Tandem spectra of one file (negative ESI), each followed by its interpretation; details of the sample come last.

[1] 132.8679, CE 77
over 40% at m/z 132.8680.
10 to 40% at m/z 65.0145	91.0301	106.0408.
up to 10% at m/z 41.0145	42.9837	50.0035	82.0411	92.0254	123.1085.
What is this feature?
No confident match or formula. Retention time: 1169 s.

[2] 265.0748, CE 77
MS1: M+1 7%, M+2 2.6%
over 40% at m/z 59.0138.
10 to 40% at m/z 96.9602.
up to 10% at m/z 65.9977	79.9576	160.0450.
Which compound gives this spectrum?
Ion formula C10H17O6S-; adduct and structure open. A better scan would help confirm this. Retention time: 1169 s.
Annotated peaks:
  59.0138 = C2H3O2-
  96.9602 = HO4S-

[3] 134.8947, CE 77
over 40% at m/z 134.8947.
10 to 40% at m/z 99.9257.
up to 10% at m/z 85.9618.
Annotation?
Reads as inorganic or metal-containing ion. A better scan would help confirm this. The spectrum may be mixed. Retention time: 1169 s.

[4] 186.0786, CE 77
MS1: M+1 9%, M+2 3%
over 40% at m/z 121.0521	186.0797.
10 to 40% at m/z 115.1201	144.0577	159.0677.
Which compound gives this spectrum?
Likely formula C9H9N5 ([M-H]-, ion C9H8N5-). Retention time: 1170 s.
Annotated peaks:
  121.0521 = C5H5N4- (C4H3N lost)
  144.0577 = C8H6N3- (CH2N2 lost)
  159.0677 = C8H7N4- (HCN lost)
  186.0797 = C9H8N5- precursor
Ranked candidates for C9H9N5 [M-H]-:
  Cc1cc(N)n2nc(C)c(C#N)c2n1: 0.07
  4,9-dihydro-1H-imidazo[4,5-g]quinazolin-8-amine, Nc1ncnc2c1Cc1[nH]cnc1C2: 0.04
  none of these: 0.89

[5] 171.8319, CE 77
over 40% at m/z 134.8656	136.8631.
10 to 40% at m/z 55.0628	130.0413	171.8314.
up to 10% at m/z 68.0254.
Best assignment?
Reads as inorganic or metal-containing ion. A better scan would help confirm this. The spectrum may be mixed. Retention time: 1170 s.

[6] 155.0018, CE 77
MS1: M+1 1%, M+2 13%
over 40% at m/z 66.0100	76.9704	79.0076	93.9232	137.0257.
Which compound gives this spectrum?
Ion formula probably C3H7O5S-. A better scan would help confirm this. Retention time: 1170 s.

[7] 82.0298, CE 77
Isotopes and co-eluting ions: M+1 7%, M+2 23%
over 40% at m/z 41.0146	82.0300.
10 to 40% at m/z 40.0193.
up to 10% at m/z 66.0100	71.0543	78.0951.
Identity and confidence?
Ion formula probably C4H4NO-. A better scan would help confirm this. Retention time: 1171 s.

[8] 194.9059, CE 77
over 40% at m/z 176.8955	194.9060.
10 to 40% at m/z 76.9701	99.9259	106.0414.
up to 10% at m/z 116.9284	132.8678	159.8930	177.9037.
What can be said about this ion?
Reads as inorganic or metal-containing ion. Retention time: 1171 s.

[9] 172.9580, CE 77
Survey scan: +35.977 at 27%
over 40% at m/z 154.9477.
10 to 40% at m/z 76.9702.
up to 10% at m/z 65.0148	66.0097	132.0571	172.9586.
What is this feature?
Ion formula probably C2H5O5S2-. A better scan would help confirm this. Retention time: 1172 s.
Annotated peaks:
  76.9702 = CHO2S- (CH4O3S lost)
  154.9477 = C2H3O4S2- (H2O lost)
  172.9586 = C2H5O5S2- precursor

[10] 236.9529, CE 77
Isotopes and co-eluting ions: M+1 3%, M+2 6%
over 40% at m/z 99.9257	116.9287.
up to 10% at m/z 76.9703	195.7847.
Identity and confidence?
Reads as inorganic or metal-containing ion. A better scan would help confirm this. Retention time: 1172 s.

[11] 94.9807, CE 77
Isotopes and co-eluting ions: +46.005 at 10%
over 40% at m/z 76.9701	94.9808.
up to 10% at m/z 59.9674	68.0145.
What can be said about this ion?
Ion formula CH3O3S-; adduct and structure open. A better scan would help confirm this. Retention time: 1172 s.
Annotated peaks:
  76.9701 = CHO2S- (H2O lost)
  94.9808 = CH3O3S- precursor
Ranked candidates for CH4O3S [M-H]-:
  Methanesulfonic acid, CS(=O)(=O)O: 0.10
  C=S(=O)(O)O: 0.03
  none of these: 0.87

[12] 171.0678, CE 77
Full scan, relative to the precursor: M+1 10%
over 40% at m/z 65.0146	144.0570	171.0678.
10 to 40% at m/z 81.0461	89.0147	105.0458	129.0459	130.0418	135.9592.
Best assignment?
Ion formula C9H7N4-; adduct and structure open. A better scan would help confirm this. Retention time: 1172 s.
Annotated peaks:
  65.0146 = C3HN2-
  105.0458 = C6H5N2- (C3H2N2 lost)
  129.0459 = C8H5N2- (CH2N2 lost)
  130.0418 = C7H4N3- (C2H3N lost)
  144.0570 = C8H6N3- (HCN lost)
  171.0678 = C9H7N4- precursor

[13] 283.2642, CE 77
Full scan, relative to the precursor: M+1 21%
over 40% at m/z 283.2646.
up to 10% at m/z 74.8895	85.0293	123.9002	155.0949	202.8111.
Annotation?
Ion formula probably C18H35O2-. Retention time: 1172 s.

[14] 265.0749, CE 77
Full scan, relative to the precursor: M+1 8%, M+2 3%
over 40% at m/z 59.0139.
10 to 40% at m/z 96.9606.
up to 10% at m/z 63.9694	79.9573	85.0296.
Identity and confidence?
Ion formula C10H17O6S-; adduct and structure open. A better scan would help confirm this. Retention time: 1172 s.
Annotated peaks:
  59.0139 = C2H3O2-
  85.0296 = C4H5O2-
  96.9606 = HO4S-

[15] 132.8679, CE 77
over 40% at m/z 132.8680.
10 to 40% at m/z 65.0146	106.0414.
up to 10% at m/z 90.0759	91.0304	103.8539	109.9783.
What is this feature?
No annotation. The spectrum may be mixed. Retention time: 1172 s.

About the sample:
Organism or sample type: Escherichia coli
Acquired on: Thermo Orbitrap Exploris 240
Dose: 4x MIC
Material: bacterial cell pellet
Time: 2 h
Strain: clinical isolate
Title: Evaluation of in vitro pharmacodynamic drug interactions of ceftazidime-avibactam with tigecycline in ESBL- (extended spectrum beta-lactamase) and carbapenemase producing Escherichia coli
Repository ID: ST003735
